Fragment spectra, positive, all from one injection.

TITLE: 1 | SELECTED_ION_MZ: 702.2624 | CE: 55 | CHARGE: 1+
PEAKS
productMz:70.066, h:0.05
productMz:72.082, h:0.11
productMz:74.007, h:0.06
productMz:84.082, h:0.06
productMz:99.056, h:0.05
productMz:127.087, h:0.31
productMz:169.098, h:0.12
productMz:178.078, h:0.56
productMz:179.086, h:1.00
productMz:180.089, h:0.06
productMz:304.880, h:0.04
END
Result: Small ions: 127.087 C6H11N2O+, 84.082 C5H10N+, 72.082 C4H10N+, 70.066 C4H8N+. Formula: undetermined. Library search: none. Retention 6.2 min.

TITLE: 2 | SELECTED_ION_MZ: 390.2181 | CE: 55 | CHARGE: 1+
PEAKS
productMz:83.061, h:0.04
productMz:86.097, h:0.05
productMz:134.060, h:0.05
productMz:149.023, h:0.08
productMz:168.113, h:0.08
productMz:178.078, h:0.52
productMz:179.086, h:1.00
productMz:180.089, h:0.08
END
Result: Small ions: 168.113 C8H14N3O+, 86.097 C5H12N+. Formula: undetermined. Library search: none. Retention 6.2 min.

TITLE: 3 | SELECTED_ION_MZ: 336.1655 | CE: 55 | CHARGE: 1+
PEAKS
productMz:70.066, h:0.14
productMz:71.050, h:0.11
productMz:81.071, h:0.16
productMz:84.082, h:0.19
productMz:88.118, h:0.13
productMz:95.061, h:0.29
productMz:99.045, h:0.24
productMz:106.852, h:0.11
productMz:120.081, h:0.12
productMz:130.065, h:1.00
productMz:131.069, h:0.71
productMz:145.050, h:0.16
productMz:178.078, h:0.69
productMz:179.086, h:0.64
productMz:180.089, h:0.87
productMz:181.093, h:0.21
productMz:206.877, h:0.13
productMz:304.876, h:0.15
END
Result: Small ions: 145.050 C6H9O4+, 130.065 C9H8N+, 120.081 C8H10N+, 99.045 C5H7O2+, 95.061 C5H7N2+, 84.082 C5H10N+, 81.071 C6H9+, 70.066 C4H8N+. Formula: undetermined. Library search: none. Retention 6.3 min.

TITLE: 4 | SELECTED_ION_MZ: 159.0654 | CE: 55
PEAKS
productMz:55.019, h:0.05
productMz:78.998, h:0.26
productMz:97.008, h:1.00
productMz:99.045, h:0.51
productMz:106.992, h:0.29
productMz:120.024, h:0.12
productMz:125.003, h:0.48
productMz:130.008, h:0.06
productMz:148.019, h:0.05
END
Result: Tentative composition C7H11O4+. Much of the strong signal is not assigned to this ion. Retention 6.3 min.

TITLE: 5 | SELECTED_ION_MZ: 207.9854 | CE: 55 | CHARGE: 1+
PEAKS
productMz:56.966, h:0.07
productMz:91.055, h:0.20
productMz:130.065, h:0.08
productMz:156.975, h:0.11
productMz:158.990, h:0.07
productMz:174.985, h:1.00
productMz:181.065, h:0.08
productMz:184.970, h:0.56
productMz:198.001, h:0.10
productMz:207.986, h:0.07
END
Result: Reads as inorganic or metal-containing ion. (p = 0.80). Retention 6.3 min.

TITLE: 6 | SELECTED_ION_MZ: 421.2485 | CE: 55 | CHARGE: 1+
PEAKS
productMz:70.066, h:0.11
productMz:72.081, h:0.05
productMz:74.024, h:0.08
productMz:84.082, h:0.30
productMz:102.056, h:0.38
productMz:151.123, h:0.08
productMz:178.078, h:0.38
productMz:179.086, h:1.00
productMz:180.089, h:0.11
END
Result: Tentative composition C26H33N2O3+. (p = 0.51). Retention 6.3 min.
Peak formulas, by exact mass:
70.066: C4H8N+
72.081: C4H10N+
74.024: C2H4NO2+
84.082: C5H10N+
102.056: C4H8NO2+
151.123: C9H15N2+
178.078: C14H10+•
179.086: C14H11+

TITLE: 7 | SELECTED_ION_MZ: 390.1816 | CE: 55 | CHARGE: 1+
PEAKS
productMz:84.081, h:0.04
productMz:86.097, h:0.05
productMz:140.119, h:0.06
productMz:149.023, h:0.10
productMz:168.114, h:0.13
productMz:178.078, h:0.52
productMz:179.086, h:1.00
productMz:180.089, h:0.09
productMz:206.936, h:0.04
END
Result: Tentative composition C23H24N3O3+. (p = 0.52). Retention 6.3 min.
Peak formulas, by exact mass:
84.081: C5H10N+
86.097: C5H12N+
140.119: C7H14N3+
149.023: C8H5O3+
168.114: C8H14N3O+
178.078: C14H10+•
179.086: C14H11+

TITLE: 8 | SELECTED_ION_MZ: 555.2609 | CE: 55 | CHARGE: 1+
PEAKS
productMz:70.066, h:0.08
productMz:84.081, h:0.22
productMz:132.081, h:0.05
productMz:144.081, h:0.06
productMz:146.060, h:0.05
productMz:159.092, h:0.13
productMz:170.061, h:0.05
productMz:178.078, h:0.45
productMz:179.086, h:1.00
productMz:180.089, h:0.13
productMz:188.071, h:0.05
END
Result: Tentative composition C32H35N4O5+. Likely class: Fluorenes. (p = 0.69). Retention 6.3 min.
Peak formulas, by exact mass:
70.066: C4H8N+
84.081: C5H10N+
132.081: C9H10N+
144.081: C10H10N+
146.060: C9H8NO+
159.092: C10H11N2+
170.061: C11H8NO+
178.078: C14H10+•
179.086: C14H11+
188.071: C11H10NO2+

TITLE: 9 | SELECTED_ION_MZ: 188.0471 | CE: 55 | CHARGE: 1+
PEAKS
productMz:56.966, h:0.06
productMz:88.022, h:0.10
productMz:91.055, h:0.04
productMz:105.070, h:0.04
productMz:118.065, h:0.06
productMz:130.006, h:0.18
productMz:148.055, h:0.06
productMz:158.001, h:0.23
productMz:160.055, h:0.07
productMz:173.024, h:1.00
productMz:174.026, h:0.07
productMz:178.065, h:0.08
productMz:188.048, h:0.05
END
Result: Formula candidates: C7H11NO3P+ (score 0.53, explains 48%). If right, neutral C7H10NO3P, [M+H]+. If C7H11NO3P+: fragment formulas: 158.001 C5H5NO3P+, 91.055 C7H7+. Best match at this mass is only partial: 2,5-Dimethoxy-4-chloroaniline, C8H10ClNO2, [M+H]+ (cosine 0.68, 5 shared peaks). Retention 6.3 min.

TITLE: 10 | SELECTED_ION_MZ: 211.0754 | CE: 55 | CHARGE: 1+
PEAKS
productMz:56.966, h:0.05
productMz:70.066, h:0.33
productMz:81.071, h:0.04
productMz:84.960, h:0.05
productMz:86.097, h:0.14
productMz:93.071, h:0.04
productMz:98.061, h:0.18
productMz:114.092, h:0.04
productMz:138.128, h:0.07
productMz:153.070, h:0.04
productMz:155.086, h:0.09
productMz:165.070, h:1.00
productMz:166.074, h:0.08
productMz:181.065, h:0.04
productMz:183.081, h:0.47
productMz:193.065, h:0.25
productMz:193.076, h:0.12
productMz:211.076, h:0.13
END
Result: Precursor loses CO to 183.081, CH2O2 to 165.070. Small ions: 155.086 C12H11+, 86.097 C5H12N+, 70.066 C4H8N+. Formula: undetermined. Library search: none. The spectrum may be mixed. Retention 6.4 min.

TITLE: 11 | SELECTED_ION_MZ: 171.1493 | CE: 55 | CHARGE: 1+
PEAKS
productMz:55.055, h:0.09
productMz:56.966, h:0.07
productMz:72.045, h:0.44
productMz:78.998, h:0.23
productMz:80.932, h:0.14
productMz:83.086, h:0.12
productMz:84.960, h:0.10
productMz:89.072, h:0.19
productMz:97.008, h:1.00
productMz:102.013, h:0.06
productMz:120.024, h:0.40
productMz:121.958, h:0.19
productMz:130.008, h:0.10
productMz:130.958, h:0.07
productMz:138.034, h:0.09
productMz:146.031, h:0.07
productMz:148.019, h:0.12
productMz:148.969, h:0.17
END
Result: Tentative composition C9H19N2O+. Much of the strong signal is not assigned to this ion. The spectrum may be mixed. Retention 6.4 min.

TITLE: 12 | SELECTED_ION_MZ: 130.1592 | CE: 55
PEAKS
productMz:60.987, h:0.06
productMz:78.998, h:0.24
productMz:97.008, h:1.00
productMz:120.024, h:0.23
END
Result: Tentative composition C8H20N+. Much of the strong signal is not assigned to this ion. The spectrum may be mixed. Retention 6.4 min.

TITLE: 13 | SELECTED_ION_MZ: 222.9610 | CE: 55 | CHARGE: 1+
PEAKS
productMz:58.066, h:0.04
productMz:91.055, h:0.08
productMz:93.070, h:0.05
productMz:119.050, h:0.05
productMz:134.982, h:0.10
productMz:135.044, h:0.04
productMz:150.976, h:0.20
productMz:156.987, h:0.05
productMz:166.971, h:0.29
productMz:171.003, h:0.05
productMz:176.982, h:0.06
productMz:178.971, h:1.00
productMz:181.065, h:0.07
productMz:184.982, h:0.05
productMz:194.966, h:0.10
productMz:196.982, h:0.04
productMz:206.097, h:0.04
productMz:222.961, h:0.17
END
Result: Reads as inorganic or metal-containing ion. (p = 0.80). Retention 6.4 min.

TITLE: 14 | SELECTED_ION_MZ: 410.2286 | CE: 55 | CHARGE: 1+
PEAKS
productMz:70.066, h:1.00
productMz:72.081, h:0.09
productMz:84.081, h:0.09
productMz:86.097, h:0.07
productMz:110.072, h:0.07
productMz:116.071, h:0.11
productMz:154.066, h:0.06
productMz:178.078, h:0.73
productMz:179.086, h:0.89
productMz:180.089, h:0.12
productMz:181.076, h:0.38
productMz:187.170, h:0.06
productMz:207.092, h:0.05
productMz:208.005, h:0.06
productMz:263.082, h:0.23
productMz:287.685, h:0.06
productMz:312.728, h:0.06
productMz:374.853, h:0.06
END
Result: Small ions: 116.071 C5H10NO2+, 110.072 C5H8N3+, 86.097 C5H12N+, 84.081 C5H10N+, 72.081 C4H10N+, 70.066 C4H8N+. Formula: undetermined. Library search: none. Retention 6.4 min.

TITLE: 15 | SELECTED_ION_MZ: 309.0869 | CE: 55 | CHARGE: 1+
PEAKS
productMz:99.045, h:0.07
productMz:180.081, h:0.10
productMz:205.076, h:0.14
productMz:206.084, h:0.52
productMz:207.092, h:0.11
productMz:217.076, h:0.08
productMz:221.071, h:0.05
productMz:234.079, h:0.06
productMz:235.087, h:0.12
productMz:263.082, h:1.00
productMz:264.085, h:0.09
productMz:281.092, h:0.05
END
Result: Ion C17H13N2O4+, likely [M+H]+ of C17H12N2O4; structure open. Retention 6.4 min.

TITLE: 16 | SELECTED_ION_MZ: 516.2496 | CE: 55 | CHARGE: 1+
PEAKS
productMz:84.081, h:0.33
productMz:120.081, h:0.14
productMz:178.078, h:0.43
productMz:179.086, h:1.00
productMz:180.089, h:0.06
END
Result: Tentatively CNCCCC(NC(=O)C(Cc1ccccc1)NC(=O)OCC1c2ccccc2-c2ccccc21)C(=O)O or a related isomer (C30H33N3O5, [M+H]+). (p = 0.52). Retention 6.4 min.
Peak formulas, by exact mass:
84.081: C5H10N+
120.081: C8H10N+
178.078: C14H10+•
179.086: C14H11+

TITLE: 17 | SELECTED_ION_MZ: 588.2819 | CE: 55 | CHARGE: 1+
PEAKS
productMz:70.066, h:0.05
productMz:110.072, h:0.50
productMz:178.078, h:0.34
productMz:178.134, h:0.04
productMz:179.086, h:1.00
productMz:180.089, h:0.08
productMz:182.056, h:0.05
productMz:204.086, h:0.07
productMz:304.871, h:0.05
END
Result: Tentative composition C32H38N5O6+. (p = 0.79). Retention 6.4 min.
Peak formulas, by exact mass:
70.066: C4H8N+
110.072: C5H8N3+
178.078: C14H10+•
178.134: C10H16N3+
179.086: C14H11+
182.056: C7H8N3O3+

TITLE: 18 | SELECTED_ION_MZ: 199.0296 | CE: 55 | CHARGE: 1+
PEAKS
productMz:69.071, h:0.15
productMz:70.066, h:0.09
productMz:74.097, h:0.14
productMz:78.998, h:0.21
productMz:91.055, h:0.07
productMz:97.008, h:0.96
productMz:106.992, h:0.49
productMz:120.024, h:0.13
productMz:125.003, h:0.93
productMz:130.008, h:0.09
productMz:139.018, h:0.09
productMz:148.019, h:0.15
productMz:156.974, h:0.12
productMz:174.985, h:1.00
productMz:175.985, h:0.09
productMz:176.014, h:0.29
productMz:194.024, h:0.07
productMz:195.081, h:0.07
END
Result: Formula: undetermined. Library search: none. Retention 6.4 min.

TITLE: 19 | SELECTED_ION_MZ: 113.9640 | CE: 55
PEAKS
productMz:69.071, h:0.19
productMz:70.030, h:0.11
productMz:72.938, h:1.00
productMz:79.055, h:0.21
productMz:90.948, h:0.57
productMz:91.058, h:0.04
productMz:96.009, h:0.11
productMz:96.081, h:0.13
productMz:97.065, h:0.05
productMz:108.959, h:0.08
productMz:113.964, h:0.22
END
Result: Reads as iron adduct ion (FeC2H4NO+). (p = 0.97) The spectrum may be mixed. Retention 6.4 min.

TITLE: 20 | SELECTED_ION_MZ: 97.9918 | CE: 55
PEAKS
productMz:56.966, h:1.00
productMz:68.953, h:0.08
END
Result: Reads as inorganic or metal-containing ion. (p = 0.80) The spectrum may be mixed. Retention 6.4 min.

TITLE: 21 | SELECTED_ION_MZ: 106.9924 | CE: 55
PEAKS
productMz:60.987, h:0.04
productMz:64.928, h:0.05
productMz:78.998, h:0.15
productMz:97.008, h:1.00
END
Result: Reads as aluminium adduct ion (AlCH4O4+). (p = 0.80). Retention 6.4 min.

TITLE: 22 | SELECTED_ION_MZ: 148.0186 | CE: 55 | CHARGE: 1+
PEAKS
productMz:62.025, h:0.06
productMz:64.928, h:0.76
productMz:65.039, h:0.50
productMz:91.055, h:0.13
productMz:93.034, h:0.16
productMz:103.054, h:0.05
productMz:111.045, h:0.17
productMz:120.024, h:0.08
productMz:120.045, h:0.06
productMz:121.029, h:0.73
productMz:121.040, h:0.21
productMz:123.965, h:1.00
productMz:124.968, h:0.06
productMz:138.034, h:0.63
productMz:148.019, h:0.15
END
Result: Small ions: 65.039 C5H5+. Formula: undetermined. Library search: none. Retention 6.4 min.

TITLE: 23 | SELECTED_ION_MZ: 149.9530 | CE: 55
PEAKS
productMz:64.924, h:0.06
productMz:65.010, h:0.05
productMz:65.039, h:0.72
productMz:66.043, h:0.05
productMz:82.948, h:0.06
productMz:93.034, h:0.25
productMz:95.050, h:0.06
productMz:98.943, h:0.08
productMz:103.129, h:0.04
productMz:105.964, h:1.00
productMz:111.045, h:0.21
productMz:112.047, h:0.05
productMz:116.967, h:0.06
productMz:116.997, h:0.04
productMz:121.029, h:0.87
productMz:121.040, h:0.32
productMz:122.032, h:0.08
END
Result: Precursor loses CO2 to 105.964. Formula: undetermined. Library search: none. Retention 6.4 min.

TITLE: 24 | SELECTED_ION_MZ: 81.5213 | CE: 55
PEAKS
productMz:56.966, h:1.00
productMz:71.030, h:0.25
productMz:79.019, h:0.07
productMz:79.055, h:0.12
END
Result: Formula: undetermined. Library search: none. The spectrum may be mixed. Retention 6.4 min.

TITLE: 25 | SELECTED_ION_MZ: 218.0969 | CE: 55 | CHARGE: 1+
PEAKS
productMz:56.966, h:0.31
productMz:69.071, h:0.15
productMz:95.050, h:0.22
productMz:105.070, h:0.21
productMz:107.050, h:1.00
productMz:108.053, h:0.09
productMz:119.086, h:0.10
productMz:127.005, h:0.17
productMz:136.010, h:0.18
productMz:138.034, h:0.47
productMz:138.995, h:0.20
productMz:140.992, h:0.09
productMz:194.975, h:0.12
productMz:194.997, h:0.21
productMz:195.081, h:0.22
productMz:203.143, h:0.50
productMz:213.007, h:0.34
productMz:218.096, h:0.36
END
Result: Small ions: 95.050 C6H7O+, 69.071 C5H9+. Formula: undetermined. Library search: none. Retention 6.4 min.

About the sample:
Species: Bacteroides fragilis
Mass spectrometer: Thermo Q-Exactive HF
Treatment: 13C-labelled inulin tracer
Material: microbial cells
Time: 24 h
Method: Fmoc-derivatization-LC-HRMS
Strain: ATCC 25285
Data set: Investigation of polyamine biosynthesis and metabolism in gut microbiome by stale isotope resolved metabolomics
